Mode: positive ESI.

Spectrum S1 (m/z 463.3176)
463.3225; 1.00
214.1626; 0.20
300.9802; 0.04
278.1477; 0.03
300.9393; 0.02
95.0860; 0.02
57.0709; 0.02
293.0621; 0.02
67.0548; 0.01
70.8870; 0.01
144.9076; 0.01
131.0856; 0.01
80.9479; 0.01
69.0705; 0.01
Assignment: By mass alone: 131.0856 C10H11+, 95.0860 C7H11+, 69.0705 C5H9+, 67.0548 C5H7+. Formula: undetermined. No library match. Observed at 9.0 min. Collision energy 40.

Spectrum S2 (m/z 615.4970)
615.5011; 1.00 <C39H67O5+ (precursor)>
300.9643; 0.25
81.0704; 0.24 <C6H9+>
176.9243; 0.20
67.0549; 0.17 <C5H7+>
569.2180; 0.16
93.0704; 0.15 <C7H9+>
95.0864; 0.12 <C7H11+>
158.9136; 0.12
109.1017; 0.12 <C8H13+>
69.0706; 0.11 <C5H9+>
250.9597; 0.10
119.0852; 0.10 <C9H11+>
79.0545; 0.10 <C6H7+>
Assignment: Composition C39H67O5+; not identified further. A better scan would help confirm this. The spectrum may be mixed. Observed at 9.1 min. Collision energy 40.

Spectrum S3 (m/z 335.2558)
335.2562; 1.00 <C19H36NaO3+ (precursor)>
321.2276; 0.32
81.0705; 0.19 <C6H9+>
95.0860; 0.16 <C7H11+>
67.0549; 0.14 <C5H7+>
303.2178; 0.13
93.0703; 0.09 <C7H9+>
109.1016; 0.09 <C8H13+>
319.3003; 0.07
121.1015; 0.07 <C9H13+>
69.0705; 0.07 <C5H9+>
107.0862; 0.06 <C8H11+>
322.2297; 0.05
55.0551; 0.05 <C4H7+>
Assignment: Composition C19H36NaO3+; not identified further. Another ion of the same compound would help confirm this. Observed at 9.0 min. Collision energy 40.

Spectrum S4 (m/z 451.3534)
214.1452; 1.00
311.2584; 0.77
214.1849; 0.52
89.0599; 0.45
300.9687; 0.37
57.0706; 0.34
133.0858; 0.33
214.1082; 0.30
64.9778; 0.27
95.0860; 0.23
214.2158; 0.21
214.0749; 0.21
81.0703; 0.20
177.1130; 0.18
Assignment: By mass alone: 95.0860 C7H11+, 89.0599 C4H9O2+, 81.0703 C6H9+, 57.0706 C4H9+. Formula: undetermined. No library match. Observed at 9.0 min. Collision energy 40.

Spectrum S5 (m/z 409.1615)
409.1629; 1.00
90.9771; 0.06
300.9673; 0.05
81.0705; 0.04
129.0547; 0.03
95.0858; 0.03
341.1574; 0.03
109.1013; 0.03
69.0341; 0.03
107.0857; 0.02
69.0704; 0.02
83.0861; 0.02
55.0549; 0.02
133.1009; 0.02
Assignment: By mass alone: 129.0547 C6H9O3+, 109.1013 C8H13+, 107.0857 C8H11+, 95.0858 C7H11+, 83.0861 C6H11+, 81.0705 C6H9+, 69.0704 C5H9+, 69.0341 C4H5O+, 55.0549 C4H7+. Formula: undetermined. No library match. Observed at 9.1 min. Collision energy 40.

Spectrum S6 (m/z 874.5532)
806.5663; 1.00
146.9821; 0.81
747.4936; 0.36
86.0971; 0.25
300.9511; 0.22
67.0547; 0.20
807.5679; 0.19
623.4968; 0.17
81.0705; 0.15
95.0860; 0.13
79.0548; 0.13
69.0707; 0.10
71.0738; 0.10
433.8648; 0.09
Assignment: By mass alone: 95.0860 C7H11+, 86.0971 C5H12N+, 81.0705 C6H9+, 79.0548 C6H7+, 67.0547 C5H7+. Formula: undetermined. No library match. Observed at 9.0 min. Collision energy 40.

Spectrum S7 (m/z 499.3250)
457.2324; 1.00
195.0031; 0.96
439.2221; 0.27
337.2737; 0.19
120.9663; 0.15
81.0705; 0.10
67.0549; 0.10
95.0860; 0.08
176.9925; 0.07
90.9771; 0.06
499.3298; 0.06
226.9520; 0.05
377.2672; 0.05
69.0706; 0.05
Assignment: Losses from the precursor: C6H10O5 to 337.2737. By mass alone: 95.0860 C7H11+, 81.0705 C6H9+, 67.0549 C5H7+. Formula: undetermined. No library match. Observed at 9.0 min. Collision energy 40.

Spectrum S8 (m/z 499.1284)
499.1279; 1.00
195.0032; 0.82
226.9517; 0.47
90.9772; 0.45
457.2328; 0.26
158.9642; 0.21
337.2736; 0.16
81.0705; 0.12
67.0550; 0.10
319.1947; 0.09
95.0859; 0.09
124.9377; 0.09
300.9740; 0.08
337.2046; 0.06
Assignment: By mass alone: 95.0859 C7H11+, 81.0705 C6H9+, 67.0550 C5H7+. Formula: undetermined. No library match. The spectrum may be mixed. Observed at 9.1 min. Collision energy 40.

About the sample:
Organism or sample type: Triticum aestivum
Mass spectrometer: Thermo Q Exactive HF-X Orbitrap
Material: grain
Extract: 80% methanol
Method: positive polarity, C18
Strain: Zhoumai 22
This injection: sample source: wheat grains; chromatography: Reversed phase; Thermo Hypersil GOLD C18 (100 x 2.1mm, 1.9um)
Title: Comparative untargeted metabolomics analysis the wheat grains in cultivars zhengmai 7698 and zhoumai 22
